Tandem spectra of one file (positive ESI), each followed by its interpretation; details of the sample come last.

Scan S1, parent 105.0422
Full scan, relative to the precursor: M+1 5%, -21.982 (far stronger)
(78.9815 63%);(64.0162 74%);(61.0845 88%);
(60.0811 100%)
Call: Ion formula C4H6N2Na+; adduct and structure open. Another ion of the same compound would help confirm this. Retention time: 18.1 min. CE 53.

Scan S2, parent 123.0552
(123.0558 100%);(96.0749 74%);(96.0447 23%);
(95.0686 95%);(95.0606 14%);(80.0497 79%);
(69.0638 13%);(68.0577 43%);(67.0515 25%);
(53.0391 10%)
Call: Ion formula C6H7N2O+; adduct and structure open. The spectrum may be mixed. Retention time: 18.1 min. CE 53.

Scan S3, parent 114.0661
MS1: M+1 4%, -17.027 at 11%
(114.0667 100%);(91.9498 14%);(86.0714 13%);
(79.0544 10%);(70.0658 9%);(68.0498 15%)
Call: Ion formula C4H8N3O+; adduct and structure open. Retention time: 18.1 min. CE 53.

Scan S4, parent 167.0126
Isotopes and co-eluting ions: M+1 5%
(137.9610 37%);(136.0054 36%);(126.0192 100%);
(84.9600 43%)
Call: Reads as inorganic or metal-containing ion. This scan alone may not settle the call. Estimated probability 0.78. Retention time: 18.1 min. CE 53.

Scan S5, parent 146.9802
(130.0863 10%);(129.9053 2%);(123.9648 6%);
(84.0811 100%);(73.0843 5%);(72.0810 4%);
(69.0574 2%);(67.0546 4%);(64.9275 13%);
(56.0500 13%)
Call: No confident match or formula. The spectrum may be mixed. Retention time: 18.1 min. CE 53.

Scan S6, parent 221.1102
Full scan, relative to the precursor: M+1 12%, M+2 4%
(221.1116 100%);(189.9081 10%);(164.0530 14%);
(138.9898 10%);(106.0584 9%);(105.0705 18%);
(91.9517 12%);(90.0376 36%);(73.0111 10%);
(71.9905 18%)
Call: Likely Xylazine, Cc1cccc(C)c1NC1=NCCCS1 or a close isomer (C12H16N2S, [M+H]+). Estimated probability 0.88. Retention time: 18.2 min. CE 53.
Fragment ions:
  71.9905 C2H2NS+
  73.0111 C3H5S+
  90.0376 C3H8NS+
  105.0705 C8H9+
  164.0530 C9H10NS+ (C3H7N lost)
  221.1116 precursor
Chance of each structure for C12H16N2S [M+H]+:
  Xylazine, Cc1cccc(C)c1NC1=NCCCS1 (0.42)
  other (0.58)

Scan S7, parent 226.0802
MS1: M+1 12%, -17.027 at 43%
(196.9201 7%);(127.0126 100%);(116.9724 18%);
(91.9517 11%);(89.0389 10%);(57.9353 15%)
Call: Ion formula C12H15ClNO+; adduct and structure open. The selected precursor is its M+2 isotope peak. Retention time: 18.2 min. CE 53.

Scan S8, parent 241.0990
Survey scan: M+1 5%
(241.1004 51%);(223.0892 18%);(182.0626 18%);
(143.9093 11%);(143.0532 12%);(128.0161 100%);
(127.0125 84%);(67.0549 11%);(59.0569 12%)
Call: Mass differences fit H2O to 223.0892. Retention time: 18.2 min. CE 53.

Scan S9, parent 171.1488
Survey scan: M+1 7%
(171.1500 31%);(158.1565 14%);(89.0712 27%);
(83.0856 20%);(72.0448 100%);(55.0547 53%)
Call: Tentatively 3-Cyclohexyl-1,1-dimethylurea, CN(C)C(=O)NC1CCCCC1 (C9H18N2O, [M+H]+). Estimated probability 0.52. Retention time: 18.2 min. CE 53.
Fragment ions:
  55.0547 C4H7+
  72.0448 C3H6NO+ (C6H13N lost)
  83.0856 C6H11+ (C3H8N2O lost)
  89.0712 C3H9N2O+ (C6H10 lost)
  171.1500 precursor
Chance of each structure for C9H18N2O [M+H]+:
  3-Cyclohexyl-1,1-dimethylurea, CN(C)C(=O)NC1CCCCC1 (0.52)
  other (0.48)

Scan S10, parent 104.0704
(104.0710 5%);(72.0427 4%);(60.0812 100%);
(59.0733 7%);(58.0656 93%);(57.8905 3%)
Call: C4H10NO2+; most likely C4H9NO2 as [M+H]+. No structure assigned. Estimated probability 0.74. The spectrum may be mixed. Retention time: 18.2 min. CE 53.
Fragment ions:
  58.0656 C3H8N+ (CH2O2 lost)
  60.0812 C3H10N+ (CO2 lost)
  104.0710 precursor

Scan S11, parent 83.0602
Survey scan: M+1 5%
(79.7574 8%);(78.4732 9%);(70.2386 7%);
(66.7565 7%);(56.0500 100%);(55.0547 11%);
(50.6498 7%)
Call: C4H7N2+; most likely C4H6N2 as [M+H]+. No structure assigned. This scan alone may not settle the call. Estimated probability 0.90. Retention time: 18.2 min. CE 53.
Fragment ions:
  56.0500 C3H6N+ (HCN lost)
Chance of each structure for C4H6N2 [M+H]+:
  Fomepizole, Cc1cn[nH]c1 (0.34)
  4-methylimidazole, Cc1cnc[nH]1 (0.06)
  other (0.60)

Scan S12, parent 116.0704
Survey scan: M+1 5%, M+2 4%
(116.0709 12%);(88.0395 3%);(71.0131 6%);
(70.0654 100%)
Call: C5H10NO2+; most likely C5H9NO2 as [M+H]+. No structure assigned. Likely class: Carboxylic acids and derivatives. Estimated probability 0.77. Retention time: 18.2 min. CE 53.
Fragment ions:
  70.0654 C4H8N+ (CH2O2 lost)
  71.0131 C3H3O2+ (C2H7N lost)
  116.0709 precursor
Chance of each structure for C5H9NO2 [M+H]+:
  Proline, O=C(O)C1CCCN1 (0.17)
  other (0.83)

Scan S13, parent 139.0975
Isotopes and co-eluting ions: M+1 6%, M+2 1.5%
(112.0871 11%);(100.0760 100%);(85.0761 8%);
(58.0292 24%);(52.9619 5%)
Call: Ion formula C6H11N4+; adduct and structure open. This scan alone may not settle the call. Much of the strong signal is not assigned to this ion. Retention time: 18.2 min. CE 53.

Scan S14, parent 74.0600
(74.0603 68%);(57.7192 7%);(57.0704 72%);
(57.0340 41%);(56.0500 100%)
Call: Tentatively Aminoacetone, CC(=O)CN (C3H7NO, [M+H]+). Estimated probability 0.50. The spectrum may be mixed. Retention time: 18.3 min. CE 53.
Fragment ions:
  56.0500 C3H6N+ (H2O lost)
  57.0340 C3H5O+ (NH3 lost)
  74.0603 precursor
Chance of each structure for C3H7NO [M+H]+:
  Aminoacetone, CC(=O)CN (0.50)
  other (0.50)

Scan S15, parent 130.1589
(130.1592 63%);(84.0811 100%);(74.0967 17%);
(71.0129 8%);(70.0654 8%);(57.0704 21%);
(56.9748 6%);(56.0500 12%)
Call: Tentative composition C8H20N+. The spectrum may be mixed. Retention time: 18.3 min. CE 53.

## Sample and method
Source: Rattus norvegicus
Instrument: Thermo Q Exactive Orbitrap
Dose: 15 mg/kg/day
Time: 3 weeks treatment
Material: serum
Health: control (group housed)
Treatment: fluoxetine
Sample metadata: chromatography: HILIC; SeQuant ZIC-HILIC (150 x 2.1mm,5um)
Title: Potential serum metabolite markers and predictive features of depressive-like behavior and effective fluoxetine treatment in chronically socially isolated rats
